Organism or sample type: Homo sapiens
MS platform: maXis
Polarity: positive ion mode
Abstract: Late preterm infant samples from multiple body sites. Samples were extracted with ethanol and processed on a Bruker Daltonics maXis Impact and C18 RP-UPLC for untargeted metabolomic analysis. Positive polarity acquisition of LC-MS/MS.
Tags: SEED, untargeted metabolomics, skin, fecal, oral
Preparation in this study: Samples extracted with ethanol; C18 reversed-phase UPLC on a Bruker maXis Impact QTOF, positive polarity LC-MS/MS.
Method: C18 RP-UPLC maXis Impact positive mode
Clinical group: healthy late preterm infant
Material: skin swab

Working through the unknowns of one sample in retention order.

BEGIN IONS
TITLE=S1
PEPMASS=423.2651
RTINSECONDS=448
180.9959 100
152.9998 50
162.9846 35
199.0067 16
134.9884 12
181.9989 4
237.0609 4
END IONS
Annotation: Ranked ion formulas (unconfirmed): C23H39N2O3S+, score 0.09. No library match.

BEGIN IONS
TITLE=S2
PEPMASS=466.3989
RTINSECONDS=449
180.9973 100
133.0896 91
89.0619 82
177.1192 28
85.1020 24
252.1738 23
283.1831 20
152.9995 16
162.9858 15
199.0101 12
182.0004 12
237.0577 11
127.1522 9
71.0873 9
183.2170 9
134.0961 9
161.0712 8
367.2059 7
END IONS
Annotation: Small ions: 85.1020 C6H13+, 71.0873 C5H11+. No formula scored well. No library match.

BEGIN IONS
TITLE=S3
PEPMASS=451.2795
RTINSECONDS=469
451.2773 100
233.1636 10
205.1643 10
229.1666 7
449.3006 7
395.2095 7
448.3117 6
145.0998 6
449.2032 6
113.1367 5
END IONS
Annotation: Ion formula probably C27H40NaO4+. This ion alone may not settle the call.

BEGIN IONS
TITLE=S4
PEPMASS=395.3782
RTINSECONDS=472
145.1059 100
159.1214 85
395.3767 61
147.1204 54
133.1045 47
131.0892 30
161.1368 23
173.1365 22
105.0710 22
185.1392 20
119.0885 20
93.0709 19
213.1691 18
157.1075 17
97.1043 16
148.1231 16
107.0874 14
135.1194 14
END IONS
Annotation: Small ions: 107.0874 C8H11+, 93.0709 C7H9+. No formula scored well. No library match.

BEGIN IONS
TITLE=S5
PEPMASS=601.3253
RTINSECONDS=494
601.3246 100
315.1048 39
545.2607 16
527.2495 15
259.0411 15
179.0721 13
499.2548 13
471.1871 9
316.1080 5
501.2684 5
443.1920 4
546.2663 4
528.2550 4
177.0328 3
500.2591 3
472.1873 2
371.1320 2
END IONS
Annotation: Losses from the precursor: C4H8 to 545.2607. Ranked ion formulas (unconfirmed): C30H49O12+, score 0.24. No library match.

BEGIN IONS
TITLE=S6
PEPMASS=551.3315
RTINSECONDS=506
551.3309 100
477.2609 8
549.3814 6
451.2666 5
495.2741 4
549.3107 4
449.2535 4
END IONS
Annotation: Likely formula C33H43FN2O4 ([M+H]+, ion C33H44FN2O4+). This scan alone may not settle the call. Estimated probability 0.70.
Candidates for C33H43FN2O4 [M+H]+, with the chance of each: Cc1nc2c(cc(C3CCC(C)(C)CC3)n2C)c(-c2cc(F)c3c(c2C)CCCO3)c1C(OC(C)(C)C)C(=O)O 27%; something else 73%
Peaks: 449.2535 C29H34FO3+ (loss of C4H10N2O); 477.2609 C29H34FN2O3+ (loss of C4H10O); 551.3309 C33H44FN2O4+ (precursor)

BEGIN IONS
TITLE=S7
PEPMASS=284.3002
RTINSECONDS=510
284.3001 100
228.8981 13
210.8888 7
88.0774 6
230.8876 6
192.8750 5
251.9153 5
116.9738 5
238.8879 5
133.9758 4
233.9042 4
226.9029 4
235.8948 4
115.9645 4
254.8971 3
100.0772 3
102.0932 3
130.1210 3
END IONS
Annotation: Likely inorganic or metal-containing ion. This scan alone may not settle the call. Estimated probability 0.76.

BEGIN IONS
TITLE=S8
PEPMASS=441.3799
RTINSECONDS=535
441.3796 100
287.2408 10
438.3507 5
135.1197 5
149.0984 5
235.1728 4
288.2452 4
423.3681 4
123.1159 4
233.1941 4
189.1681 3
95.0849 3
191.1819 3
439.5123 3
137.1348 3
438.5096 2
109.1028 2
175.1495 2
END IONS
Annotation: Losses from the precursor: H2O to 423.3681. Small ions: 109.1028 C8H13+. No formula scored well. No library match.
